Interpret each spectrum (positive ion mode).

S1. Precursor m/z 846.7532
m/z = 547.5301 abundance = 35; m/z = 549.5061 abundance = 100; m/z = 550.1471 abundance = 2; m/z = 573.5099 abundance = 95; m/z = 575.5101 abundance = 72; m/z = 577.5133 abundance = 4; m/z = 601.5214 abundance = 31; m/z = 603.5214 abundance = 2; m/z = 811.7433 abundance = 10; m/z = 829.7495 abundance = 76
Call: Ion formula probably C53H100NO6+. Eluted at 1637 s.

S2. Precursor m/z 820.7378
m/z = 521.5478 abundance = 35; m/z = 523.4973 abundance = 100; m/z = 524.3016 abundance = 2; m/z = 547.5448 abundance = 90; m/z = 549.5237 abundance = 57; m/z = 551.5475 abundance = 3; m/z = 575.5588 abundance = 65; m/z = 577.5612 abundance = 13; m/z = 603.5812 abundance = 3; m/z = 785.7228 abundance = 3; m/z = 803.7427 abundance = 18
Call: Composition C51H98NO6+; not identified further. A better scan would help confirm this. Eluted at 1638 s.

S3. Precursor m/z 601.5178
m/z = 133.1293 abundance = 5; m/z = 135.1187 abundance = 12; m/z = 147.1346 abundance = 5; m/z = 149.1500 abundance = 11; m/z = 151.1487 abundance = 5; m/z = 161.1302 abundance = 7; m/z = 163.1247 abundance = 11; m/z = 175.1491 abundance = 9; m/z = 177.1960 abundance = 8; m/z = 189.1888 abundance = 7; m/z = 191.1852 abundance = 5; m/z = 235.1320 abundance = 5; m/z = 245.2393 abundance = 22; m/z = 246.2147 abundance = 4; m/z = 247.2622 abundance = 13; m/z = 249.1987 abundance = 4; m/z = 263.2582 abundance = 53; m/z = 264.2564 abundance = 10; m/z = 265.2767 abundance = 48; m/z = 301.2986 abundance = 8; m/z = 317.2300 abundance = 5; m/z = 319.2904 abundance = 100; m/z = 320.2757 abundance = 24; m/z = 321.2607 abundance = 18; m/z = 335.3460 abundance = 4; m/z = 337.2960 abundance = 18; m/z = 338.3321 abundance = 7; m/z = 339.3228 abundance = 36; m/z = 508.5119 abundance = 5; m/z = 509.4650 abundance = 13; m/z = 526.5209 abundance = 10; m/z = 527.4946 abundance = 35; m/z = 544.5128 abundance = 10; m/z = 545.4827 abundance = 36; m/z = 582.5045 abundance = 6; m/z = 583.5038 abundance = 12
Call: Ion formula probably C39H69O4+. A better scan would help confirm this. Eluted at 1638 s.

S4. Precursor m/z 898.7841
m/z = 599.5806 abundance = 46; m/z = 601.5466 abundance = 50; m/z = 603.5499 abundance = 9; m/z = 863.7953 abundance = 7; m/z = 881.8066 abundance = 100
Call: Composition C57H104NO6+; not identified further. A better scan would help confirm this. Some main peaks are unassigned, so the spectrum may be mixed. Eluted at 1641 s.

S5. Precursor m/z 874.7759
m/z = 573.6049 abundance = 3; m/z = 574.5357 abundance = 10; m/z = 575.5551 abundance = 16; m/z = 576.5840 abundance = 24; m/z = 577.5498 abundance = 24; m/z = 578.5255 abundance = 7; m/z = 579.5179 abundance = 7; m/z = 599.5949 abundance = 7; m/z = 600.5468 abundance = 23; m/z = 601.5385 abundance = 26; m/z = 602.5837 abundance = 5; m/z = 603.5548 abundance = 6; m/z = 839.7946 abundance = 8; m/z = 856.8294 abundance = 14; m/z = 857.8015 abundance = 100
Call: Ion formula probably C55H102NO6+. The selected precursor is its M+2 isotope peak. Eluted at 1643 s.

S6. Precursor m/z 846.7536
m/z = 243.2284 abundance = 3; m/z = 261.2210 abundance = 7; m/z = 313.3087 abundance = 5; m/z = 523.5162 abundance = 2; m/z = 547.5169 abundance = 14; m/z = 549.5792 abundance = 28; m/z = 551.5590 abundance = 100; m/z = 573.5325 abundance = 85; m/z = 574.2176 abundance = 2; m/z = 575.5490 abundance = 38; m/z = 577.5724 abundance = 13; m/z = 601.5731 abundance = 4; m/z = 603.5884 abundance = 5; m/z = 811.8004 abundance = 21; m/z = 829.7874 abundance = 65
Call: Composition C53H100NO6+; not identified further. A better scan would help confirm this. Eluted at 1648 s.

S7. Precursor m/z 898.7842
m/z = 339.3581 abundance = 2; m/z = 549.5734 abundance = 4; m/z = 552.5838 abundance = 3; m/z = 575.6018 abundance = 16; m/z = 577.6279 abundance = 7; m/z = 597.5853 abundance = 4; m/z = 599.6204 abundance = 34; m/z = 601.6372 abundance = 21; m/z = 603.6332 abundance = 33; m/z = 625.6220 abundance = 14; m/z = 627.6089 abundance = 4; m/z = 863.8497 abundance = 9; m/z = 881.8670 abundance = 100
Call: Ion formula probably C57H104NO6+. Eluted at 1650 s.

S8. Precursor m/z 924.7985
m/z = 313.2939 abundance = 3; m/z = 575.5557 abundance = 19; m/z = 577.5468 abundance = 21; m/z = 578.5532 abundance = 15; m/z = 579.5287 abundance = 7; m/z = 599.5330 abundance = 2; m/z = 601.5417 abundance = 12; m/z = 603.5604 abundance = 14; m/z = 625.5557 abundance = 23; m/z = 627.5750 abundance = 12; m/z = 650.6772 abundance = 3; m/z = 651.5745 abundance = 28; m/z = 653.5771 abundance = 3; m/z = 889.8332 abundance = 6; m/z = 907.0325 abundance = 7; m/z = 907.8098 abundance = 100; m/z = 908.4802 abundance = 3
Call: Ion formula probably C59H106NO6+. Eluted at 1652 s.

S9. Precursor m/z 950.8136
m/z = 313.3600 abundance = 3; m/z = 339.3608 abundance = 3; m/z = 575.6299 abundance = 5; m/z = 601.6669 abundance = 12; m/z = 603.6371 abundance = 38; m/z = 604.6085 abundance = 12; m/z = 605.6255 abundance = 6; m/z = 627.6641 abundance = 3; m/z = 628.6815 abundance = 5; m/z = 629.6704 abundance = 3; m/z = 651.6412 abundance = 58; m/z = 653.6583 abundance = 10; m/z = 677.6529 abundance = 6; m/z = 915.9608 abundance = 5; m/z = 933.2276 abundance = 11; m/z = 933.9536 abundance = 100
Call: Ion formula probably C61H108NO6+. A better scan would help confirm this. Eluted at 1654 s.

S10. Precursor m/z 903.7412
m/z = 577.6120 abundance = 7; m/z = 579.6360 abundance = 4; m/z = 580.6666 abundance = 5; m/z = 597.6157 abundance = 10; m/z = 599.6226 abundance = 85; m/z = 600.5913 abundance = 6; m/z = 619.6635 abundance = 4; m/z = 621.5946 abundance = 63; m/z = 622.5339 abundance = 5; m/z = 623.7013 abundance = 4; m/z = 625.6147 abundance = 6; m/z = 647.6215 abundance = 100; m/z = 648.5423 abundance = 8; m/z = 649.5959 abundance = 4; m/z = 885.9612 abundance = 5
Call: Composition C57H100NaO6+; not identified further. A better scan would help confirm this. Eluted at 1657 s.

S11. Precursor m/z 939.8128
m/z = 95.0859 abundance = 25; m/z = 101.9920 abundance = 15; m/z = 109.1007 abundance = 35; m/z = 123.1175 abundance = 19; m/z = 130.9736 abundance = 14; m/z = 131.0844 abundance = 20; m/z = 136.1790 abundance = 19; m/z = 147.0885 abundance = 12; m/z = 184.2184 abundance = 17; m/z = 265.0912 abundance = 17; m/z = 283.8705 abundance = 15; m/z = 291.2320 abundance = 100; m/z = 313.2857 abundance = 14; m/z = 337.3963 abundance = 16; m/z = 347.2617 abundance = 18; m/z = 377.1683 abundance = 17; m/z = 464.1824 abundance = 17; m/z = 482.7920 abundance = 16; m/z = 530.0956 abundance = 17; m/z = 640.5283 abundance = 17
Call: Ion formula probably C59H107N2O6+. This ion alone may not settle the call. Eluted at 1657 s.

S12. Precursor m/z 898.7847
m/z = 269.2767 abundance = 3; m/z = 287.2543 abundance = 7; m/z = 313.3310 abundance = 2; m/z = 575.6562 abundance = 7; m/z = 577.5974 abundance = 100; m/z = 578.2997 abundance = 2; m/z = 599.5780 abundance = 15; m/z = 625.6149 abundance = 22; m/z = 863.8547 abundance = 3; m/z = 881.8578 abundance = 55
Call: Ion formula probably C57H104NO6+. Eluted at 1658 s.

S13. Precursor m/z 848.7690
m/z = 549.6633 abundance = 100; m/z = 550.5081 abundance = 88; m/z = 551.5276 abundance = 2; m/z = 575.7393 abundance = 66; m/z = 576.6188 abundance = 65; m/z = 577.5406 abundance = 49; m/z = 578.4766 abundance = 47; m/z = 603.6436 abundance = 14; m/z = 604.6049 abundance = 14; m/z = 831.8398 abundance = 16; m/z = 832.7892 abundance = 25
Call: Ion formula probably C53H102NO6+. Eluted at 1659 s.

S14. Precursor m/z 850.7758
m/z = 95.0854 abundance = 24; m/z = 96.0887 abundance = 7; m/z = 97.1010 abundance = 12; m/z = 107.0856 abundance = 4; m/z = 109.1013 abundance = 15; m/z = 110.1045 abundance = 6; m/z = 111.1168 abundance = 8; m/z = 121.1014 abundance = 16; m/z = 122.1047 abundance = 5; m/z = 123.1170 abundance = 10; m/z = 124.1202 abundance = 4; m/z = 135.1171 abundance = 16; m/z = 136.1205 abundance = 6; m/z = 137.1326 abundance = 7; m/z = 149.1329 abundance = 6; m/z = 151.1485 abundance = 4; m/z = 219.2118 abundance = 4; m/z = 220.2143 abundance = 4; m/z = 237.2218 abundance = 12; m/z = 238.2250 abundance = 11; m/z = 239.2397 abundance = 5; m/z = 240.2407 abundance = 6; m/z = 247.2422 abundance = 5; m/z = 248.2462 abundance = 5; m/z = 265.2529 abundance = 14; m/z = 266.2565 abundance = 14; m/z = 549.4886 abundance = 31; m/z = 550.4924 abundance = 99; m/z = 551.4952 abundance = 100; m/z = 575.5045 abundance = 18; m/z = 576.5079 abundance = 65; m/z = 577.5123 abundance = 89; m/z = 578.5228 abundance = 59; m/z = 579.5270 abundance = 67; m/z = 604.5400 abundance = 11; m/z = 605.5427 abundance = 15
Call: Ion formula probably C53H102NO6+. The selected precursor is its M+2 isotope peak. Eluted at 1659 s.

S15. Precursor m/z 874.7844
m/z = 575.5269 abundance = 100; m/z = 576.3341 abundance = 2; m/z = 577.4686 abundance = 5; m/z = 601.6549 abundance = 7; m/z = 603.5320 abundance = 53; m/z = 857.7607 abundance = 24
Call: Losses from the precursor: NH3 to 857.7607. Ion formula probably C55H104NO6+. Eluted at 1660 s.

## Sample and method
Organism: Homo sapiens
Mass spectrometer: LTQ Velos ETD
Method: LC-MS/MS lipidomics positive mode
Clinical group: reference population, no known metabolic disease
Material: blood plasma
Study: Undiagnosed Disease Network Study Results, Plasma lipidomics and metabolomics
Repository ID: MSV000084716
